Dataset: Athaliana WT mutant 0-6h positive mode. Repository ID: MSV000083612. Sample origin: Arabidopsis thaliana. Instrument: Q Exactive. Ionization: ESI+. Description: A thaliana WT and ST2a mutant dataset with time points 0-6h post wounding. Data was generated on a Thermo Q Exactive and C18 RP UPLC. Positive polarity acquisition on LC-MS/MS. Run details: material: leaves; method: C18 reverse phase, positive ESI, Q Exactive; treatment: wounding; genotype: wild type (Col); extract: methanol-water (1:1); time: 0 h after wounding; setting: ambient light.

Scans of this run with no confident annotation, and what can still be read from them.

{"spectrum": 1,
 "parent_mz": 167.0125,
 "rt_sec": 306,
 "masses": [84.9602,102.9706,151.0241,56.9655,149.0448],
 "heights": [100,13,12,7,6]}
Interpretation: Probably not a sample metabolite as such: calcium adduct ion, CaC5H7N2O2+. Estimated probability 0.59.

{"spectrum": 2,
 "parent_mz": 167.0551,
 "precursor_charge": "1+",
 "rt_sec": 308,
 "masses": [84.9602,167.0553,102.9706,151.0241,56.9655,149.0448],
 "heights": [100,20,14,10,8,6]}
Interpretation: Ion C6H7N4O2+, likely [M+H]+ of C6H6N4O2; structure open. Some main peaks are unassigned, so the spectrum may be mixed.

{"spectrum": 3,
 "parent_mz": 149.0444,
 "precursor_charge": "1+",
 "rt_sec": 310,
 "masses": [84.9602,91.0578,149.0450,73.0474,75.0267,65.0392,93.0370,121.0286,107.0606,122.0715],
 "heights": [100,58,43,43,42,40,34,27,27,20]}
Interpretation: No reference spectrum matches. No confident formula. By mass alone: 65.0392 C5H5+.

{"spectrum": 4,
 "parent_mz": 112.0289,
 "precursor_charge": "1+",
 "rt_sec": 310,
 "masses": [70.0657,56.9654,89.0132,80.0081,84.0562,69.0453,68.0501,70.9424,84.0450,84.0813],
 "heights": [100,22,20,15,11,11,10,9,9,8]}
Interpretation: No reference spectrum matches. No confident formula.

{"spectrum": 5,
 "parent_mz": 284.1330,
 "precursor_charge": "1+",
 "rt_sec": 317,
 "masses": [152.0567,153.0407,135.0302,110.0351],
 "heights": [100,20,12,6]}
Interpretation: Best ion formula, uncertain: C11H18N5O4+. Estimated probability 0.59.
Assigned peaks: 153.0407 C5H5N4O2+ loss of C6H13NO2; 152.0567 C5H6N5O+ loss of C6H12O3; 135.0302 C5H3N4O+ loss of C6H15NO3; 110.0351 C4H4N3O+ loss of C7H14N2O3

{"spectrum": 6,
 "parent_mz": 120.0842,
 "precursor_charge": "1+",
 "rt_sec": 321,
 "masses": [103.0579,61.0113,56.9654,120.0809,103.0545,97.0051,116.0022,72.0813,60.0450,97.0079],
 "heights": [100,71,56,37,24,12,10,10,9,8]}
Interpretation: Best ion formula, uncertain: C5H14NS+. The call may need more than this one scan. Estimated probability 0.83.
Assigned peaks: 103.0579 C5H11S+ loss of NH3; 72.0813 C4H10N+ loss of CH4S; 61.0113 C2H5S+ loss of C3H9N

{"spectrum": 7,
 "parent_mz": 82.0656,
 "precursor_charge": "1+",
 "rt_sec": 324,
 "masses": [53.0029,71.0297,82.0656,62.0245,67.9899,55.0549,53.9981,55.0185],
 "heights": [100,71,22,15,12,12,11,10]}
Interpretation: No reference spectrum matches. No confident formula. Precursor loses HCN to 55.0549. By mass alone: 55.0549 C4H7+.

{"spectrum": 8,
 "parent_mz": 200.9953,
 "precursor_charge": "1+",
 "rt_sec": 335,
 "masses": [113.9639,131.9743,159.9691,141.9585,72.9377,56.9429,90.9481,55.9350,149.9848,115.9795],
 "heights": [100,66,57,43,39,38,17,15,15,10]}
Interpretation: Likely inorganic or metal-containing ion. Estimated probability 0.80.

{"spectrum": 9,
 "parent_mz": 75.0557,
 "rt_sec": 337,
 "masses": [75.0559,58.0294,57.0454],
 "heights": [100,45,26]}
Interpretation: Best ion formula, uncertain: C2H7N2O+. Estimated probability 0.83.
Ranked candidates for C2H6N2O [M+H]+: Acethydrazide, CC(=O)NN: 9%; 1-hydroxyaziridin-2-amine, NC1CN1O: 9%; Methylurea, CNC(N)=O: 6%; 3-aminoaziridin-2-ol, NC1NC1O: 6%; none of these: 70%
Assigned peaks: 75.0559 C2H7N2O+ (precursor); 58.0294 C2H4NO+ loss of NH3; 57.0454 C2H5N2+ loss of H2O

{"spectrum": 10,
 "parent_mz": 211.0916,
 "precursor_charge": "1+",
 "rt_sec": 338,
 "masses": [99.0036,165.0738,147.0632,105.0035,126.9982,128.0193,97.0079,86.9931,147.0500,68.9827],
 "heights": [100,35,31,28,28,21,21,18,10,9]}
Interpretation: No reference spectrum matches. No confident formula.

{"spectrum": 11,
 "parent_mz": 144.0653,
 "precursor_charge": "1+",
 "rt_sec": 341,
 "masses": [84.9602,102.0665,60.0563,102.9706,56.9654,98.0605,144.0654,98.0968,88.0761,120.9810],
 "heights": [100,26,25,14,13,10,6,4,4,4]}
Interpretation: Composition C6H10NO3+; not identified further. Some main peaks are unassigned, so the spectrum may be mixed.

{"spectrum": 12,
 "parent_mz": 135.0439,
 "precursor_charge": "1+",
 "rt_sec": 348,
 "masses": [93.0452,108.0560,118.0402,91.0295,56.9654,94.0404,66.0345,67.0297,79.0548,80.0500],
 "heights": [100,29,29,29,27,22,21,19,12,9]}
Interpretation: Composition C8H7O2+; not identified further.

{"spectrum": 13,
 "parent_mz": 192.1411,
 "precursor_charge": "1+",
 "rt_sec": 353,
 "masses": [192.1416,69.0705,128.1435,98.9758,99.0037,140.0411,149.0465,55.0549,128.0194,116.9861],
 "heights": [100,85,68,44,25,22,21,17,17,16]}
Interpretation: Tentatively 8-aminooctyl-methyl-oxidosulfanium, C[S+]([O-])CCCCCCCCN or a related isomer (C9H21NOS, [M+H]+).

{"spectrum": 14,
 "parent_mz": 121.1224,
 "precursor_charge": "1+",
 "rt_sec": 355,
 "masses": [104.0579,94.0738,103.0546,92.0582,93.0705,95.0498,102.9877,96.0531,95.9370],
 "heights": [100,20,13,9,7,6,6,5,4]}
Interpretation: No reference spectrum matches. No confident formula.

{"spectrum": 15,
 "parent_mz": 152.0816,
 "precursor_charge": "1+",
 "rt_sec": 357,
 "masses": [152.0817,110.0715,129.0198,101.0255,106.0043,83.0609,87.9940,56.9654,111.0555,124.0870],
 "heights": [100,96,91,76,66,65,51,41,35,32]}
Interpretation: Best ion formula, uncertain: C7H10N3O+.

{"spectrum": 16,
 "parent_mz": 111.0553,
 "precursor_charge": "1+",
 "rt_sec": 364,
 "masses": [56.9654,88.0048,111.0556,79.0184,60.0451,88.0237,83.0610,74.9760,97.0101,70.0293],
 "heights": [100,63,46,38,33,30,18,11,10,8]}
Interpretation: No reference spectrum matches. No confident formula. Precursor loses CO to 83.0610. By mass alone: 83.0610 C4H7N2+, 79.0184 C5H3O+, 70.0293 C3H4NO+, 60.0451 C2H6NO+.

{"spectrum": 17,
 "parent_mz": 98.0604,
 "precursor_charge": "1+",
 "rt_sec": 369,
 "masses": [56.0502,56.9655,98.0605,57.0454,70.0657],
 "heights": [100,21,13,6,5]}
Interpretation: Ion C5H8NO+, likely [M+H]+ of C5H7NO; structure open. Estimated probability 0.75.
Ranked candidates for C5H7NO [M+H]+: 3,5-dimethyl-1,2-oxazole, Cc1cc(C)on1: 6%; 2,5-Dimethyloxazole, Cc1cnc(C)o1: 5%; 2,4-Dimethyloxazole, Cc1coc(C)n1: 4%; 1-azabicyclo[2.2.0]hexan-3-one, O=C1CN2CCC12: 3%; none of these: 82%
Assigned peaks: 98.0605 C5H8NO+ (precursor); 70.0657 C4H8N+ loss of CO; 56.0502 C3H6N+ loss of C2H2O

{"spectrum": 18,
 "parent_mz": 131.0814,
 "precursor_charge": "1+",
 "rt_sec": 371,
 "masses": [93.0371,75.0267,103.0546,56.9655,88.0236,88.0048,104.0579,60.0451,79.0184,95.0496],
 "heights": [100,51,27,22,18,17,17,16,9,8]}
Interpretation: Best ion formula, uncertain: C5H11N2O2+. Another ion of the same compound would help confirm this. Some main peaks are unassigned, so the spectrum may be mixed.

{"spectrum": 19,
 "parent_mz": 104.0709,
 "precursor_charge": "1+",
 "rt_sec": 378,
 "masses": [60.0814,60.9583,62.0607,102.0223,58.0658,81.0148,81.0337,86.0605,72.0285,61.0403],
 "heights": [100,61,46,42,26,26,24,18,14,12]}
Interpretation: Composition C4H10NO2+; not identified further.

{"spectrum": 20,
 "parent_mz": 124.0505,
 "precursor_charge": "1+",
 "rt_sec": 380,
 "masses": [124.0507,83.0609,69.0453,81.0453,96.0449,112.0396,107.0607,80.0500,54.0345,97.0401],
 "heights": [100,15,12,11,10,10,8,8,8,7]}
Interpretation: Best ion formula, uncertain: C5H6N3O+. The call may need more than this one scan.

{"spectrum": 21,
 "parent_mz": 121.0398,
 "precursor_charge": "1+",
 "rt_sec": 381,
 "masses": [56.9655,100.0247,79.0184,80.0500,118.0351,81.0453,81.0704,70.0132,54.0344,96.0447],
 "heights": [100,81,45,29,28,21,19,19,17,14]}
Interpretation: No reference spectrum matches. No confident formula. By mass alone: 81.0453 C4H5N2+, 79.0184 C5H3O+, 54.0344 C3H4N+.

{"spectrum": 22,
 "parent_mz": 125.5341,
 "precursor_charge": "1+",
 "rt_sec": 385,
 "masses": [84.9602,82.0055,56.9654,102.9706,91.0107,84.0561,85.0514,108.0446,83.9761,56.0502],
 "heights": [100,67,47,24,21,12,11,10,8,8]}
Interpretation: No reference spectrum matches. No confident formula.

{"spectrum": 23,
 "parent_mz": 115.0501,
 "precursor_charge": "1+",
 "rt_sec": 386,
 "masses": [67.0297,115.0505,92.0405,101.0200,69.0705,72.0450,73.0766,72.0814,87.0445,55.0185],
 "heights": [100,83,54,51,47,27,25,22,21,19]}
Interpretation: Ion C4H7N2O2+, likely [M+H]+ of C4H6N2O2; structure open.

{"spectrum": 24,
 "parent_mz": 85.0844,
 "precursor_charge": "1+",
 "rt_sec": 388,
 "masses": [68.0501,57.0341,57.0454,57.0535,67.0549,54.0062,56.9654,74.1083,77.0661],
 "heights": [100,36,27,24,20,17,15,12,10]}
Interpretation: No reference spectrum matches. No confident formula. Precursor loses C2H4 to 57.0535.

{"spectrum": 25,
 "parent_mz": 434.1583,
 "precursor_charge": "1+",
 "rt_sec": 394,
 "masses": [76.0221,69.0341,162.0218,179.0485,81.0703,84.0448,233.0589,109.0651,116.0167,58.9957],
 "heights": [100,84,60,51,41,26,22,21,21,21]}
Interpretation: Ion C17H28N3O8S+, likely [M+H]+ of C17H27N3O8S; structure open. Class: Carboxylic acids and derivatives. Estimated probability 0.70.
Assigned peaks: 179.0485 C5H11N2O3S+; 116.0167 C4H6NOS+; 109.0651 C7H9O+; 84.0448 C4H6NO+; 81.0703 C6H9+; 76.0221 C2H6NS+; 69.0341 C4H5O+; 58.9957 C2H3S+

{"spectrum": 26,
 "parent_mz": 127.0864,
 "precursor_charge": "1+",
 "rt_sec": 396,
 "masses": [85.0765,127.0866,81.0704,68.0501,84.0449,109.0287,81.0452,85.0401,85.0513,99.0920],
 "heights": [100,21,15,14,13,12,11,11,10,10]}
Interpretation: Ion C6H11N2O+, likely [M+H]+ of C6H10N2O; structure open. Estimated probability 0.80.
Assigned peaks: 127.0866 C6H11N2O+ (precursor); 99.0920 C5H11N2+ loss of CO; 85.0765 C4H9N2+ loss of C2H2O; 85.0401 C3H5N2O+ loss of C3H6; 84.0449 C4H6NO+ loss of C2H5N; 81.0452 C4H5N2+ loss of C2H6O; 68.0501 C4H6N+ loss of C2H5NO

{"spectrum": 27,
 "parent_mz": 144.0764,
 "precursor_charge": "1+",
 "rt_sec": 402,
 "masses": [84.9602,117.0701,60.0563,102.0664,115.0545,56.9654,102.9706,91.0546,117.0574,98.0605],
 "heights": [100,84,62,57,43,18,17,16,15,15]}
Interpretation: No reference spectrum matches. No confident formula. Precursor loses C2H2O to 102.0664. By mass alone: 102.0664 C3H8N3O+, 98.0605 C5H8NO+.

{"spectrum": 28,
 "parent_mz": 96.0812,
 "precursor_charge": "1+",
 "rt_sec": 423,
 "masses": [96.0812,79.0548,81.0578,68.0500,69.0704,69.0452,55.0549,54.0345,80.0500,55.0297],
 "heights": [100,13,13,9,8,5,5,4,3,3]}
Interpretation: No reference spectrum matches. No confident formula. Precursor loses NH3 to 79.0548, HCN to 69.0704, C2H4 to 68.0500, C3H6 to 54.0345. By mass alone: 80.0500 C5H6N+, 79.0548 C6H7+, 69.0704 C5H9+, 68.0500 C4H6N+, 55.0549 C4H7+, 54.0345 C3H4N+.

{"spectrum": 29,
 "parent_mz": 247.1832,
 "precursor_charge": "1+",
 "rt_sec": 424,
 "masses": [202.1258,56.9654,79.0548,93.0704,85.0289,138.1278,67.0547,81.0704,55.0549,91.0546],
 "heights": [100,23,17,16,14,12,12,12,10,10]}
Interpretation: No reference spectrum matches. Formula candidates: C12H27N2OS+ 0.13. Precursor loses C2H7N to 202.1258. By mass alone: 55.0549 C4H7+.

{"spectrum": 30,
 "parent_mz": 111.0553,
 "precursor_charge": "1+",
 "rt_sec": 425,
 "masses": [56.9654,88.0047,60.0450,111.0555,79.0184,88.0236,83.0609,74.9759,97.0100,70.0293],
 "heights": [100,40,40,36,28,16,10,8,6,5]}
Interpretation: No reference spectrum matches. No confident formula. Precursor loses CO to 83.0609. By mass alone: 83.0609 C4H7N2+, 79.0184 C5H3O+, 70.0293 C3H4NO+, 60.0450 C2H6NO+.
